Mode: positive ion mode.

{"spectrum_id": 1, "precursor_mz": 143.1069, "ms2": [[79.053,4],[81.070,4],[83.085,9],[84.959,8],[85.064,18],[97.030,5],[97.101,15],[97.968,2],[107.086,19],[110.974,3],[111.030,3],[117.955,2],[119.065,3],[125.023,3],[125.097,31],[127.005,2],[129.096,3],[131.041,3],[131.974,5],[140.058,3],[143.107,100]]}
C8H15O2+; most likely C8H14O2 as [M+H]+. No structure assigned. A better scan would help confirm this. (p = 0.85). Observed at 54 s.
Chance of each structure for C8H14O2 [M+H]+: CCCC1CCCC(=O)O1 0.28 | gamma-Octanolactone, CCCCC1CCC(=O)O1 0.15 | 6,7-dimethyloxepan-2-one, CC1CCCC(=O)OC1C 0.08 | not listed 0.49

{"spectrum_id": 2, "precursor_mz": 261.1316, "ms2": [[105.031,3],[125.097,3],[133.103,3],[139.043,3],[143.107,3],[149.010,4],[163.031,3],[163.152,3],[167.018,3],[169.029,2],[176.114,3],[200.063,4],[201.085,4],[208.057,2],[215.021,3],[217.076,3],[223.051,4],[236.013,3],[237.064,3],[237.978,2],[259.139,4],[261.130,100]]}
Ion formula probably C10H22NaO6+. Another ion of the same compound would help confirm this. Observed at 54 s.

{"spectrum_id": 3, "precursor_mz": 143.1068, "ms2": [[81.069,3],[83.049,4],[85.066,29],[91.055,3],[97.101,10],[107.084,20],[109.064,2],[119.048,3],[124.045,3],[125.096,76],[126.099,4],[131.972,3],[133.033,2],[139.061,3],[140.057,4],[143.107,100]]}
C8H15O2+; most likely C8H14O2 as [M+H]+. No structure assigned. A better scan would help confirm this. (p = 0.92). Observed at 55 s.
Chance of each structure for C8H14O2 [M+H]+: gamma-Octanolactone, CCCCC1CCC(=O)O1 0.09 | 3,6-Octanedione, CCC(=O)CCC(=O)CC 0.04 | 6-methylheptane-2,5-dione, CC(=O)CCC(=O)C(C)C 0.03 | 3-methylheptane-2,6-dione, CC(=O)CCC(C)C(C)=O 0.03 | 2,5-Octanedione, CCCC(=O)CCC(C)=O 0.03 | not listed 0.78

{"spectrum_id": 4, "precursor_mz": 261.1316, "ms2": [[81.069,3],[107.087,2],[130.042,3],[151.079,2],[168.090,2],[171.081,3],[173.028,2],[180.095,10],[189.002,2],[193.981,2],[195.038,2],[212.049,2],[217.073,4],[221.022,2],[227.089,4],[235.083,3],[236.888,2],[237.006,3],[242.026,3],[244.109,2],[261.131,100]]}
Ion formula probably C10H22NaO6+. Another ion of the same compound would help confirm this. Observed at 55 s.

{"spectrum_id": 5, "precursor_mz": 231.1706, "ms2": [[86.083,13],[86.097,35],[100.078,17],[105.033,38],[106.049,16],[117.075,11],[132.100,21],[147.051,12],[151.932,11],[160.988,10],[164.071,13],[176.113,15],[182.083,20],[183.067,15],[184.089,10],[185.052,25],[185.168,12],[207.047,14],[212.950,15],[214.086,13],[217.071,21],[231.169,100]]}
Ion formula probably C11H23N2O3+. Observed at 55 s.

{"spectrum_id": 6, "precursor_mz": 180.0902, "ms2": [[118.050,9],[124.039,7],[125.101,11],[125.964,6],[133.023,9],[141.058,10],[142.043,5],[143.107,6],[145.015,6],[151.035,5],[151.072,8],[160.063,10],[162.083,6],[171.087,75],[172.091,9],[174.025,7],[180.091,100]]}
Unknown. Observed at 56 s.

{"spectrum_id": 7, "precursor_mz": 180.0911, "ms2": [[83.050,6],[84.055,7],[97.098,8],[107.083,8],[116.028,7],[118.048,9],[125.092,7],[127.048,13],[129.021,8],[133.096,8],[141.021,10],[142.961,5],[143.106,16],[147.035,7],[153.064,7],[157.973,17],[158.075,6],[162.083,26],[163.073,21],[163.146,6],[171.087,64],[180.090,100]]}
By mass alone: 133.096 C5H13N2O2+. Observed at 57 s.

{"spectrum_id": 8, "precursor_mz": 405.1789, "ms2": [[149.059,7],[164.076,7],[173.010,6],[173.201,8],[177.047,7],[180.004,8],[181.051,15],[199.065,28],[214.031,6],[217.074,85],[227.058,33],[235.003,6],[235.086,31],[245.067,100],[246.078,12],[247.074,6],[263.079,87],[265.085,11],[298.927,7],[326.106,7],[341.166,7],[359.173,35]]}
Ion formula probably C24H25N2O4+. A better scan would help confirm this. (p = 0.67). Observed at 57 s.

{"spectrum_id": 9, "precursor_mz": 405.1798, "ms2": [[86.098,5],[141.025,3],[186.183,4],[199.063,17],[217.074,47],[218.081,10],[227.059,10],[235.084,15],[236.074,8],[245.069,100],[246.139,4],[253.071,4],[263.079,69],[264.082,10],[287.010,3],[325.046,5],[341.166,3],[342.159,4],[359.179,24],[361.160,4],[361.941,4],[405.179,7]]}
Ion formula probably C24H25N2O4+. A better scan would help confirm this. (p = 0.70). Observed at 57 s.

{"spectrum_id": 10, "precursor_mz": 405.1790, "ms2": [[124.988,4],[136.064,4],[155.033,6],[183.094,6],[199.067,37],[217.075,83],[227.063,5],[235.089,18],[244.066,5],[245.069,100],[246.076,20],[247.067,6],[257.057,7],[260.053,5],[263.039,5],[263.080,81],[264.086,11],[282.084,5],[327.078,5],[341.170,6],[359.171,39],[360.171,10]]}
Ion formula probably C24H25N2O4+. A better scan would help confirm this. (p = 0.68). Observed at 58 s.

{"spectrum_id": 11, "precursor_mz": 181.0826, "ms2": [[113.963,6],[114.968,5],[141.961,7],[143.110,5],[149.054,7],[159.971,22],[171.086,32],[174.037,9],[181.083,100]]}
Likely inorganic or metal-containing ion. A better scan would help confirm this. (p = 0.67). Observed at 61 s.

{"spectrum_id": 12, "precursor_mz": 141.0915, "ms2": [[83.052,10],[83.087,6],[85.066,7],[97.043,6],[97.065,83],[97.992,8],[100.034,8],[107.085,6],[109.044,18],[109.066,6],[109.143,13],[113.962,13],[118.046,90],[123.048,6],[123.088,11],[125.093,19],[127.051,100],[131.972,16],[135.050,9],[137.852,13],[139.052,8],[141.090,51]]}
The ion is C8H13O2+. A better scan would help confirm this. Much of the strong signal is not assigned to this ion. Observed at 61 s.

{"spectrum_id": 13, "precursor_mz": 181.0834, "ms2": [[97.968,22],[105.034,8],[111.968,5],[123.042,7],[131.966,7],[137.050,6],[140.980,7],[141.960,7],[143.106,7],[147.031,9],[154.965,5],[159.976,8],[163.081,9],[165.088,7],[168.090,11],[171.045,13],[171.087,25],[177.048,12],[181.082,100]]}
Ion formula probably C8H14NaO3+. Another ion of the same compound would help confirm this. Observed at 62 s.

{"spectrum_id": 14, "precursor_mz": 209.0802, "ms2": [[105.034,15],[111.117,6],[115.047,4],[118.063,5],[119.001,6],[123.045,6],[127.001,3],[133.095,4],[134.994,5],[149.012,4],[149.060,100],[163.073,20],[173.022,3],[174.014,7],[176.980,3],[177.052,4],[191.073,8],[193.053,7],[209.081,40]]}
The ion is C11H13O4+. A better scan would help confirm this. (p = 0.91). Observed at 67 s.

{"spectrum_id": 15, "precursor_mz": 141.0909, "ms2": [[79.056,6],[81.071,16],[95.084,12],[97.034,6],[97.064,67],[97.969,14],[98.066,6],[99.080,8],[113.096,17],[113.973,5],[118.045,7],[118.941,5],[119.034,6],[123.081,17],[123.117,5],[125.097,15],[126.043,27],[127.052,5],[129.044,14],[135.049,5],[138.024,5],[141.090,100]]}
The ion is C8H13O2+. A better scan would help confirm this. (p = 0.95). Observed at 69 s.

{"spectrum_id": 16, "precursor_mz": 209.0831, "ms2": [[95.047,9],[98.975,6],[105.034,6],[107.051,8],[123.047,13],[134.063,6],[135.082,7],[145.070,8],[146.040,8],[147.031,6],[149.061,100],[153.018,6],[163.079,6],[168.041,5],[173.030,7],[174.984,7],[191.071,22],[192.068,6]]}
Losses from the precursor: H2O to 191.071, C2H4O2 to 149.061. Observed at 69 s.

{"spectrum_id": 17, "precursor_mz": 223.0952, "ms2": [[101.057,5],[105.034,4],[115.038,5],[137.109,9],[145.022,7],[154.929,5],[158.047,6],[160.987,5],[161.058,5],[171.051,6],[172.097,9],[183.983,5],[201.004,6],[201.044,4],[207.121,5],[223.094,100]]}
Ion formula probably C10H16NaO4+. A better scan would help confirm this. Observed at 84 s.

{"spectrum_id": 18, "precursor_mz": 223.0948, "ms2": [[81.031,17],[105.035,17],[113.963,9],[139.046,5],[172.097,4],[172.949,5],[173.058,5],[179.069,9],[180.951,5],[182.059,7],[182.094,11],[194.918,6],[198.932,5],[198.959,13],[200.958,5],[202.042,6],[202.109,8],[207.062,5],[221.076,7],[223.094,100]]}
Ion formula probably C10H16NaO4+. A better scan would help confirm this. Observed at 85 s.

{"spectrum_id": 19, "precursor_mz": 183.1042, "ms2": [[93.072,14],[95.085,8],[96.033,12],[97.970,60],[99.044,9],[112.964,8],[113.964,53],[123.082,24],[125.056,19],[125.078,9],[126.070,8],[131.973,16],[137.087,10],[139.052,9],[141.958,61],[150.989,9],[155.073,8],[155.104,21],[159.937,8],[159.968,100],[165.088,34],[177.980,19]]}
Likely inorganic or metal-containing ion. (p = 0.80). Observed at 89 s.

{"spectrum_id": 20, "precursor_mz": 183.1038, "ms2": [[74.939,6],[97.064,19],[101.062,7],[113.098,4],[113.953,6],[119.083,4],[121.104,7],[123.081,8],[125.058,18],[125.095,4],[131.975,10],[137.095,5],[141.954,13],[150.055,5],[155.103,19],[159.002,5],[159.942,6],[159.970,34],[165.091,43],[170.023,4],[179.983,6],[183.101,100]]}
By mass alone: 165.091 C10H13O2+, 123.081 C8H11O+. Observed at 90 s.

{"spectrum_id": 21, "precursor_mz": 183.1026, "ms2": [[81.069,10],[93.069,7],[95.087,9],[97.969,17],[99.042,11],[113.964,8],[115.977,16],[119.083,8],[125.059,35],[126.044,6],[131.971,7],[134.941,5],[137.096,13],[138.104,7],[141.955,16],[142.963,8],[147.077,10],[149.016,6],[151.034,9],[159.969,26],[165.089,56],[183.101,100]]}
The ion is C10H15O3+. A better scan would help confirm this. Observed at 91 s.

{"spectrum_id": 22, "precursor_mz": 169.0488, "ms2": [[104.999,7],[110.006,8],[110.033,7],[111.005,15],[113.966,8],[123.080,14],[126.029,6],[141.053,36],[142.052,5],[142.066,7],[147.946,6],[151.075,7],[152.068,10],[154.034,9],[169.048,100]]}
The ion is C8H9O4+. A better scan would help confirm this. Observed at 92 s.

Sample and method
Source: Homo sapiens
MS platform: maXis
Preparation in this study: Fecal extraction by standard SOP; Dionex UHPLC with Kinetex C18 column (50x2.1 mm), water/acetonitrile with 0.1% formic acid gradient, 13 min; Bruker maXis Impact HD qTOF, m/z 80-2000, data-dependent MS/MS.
Material: feces
Dataset: Danone fermentation study
MassIVE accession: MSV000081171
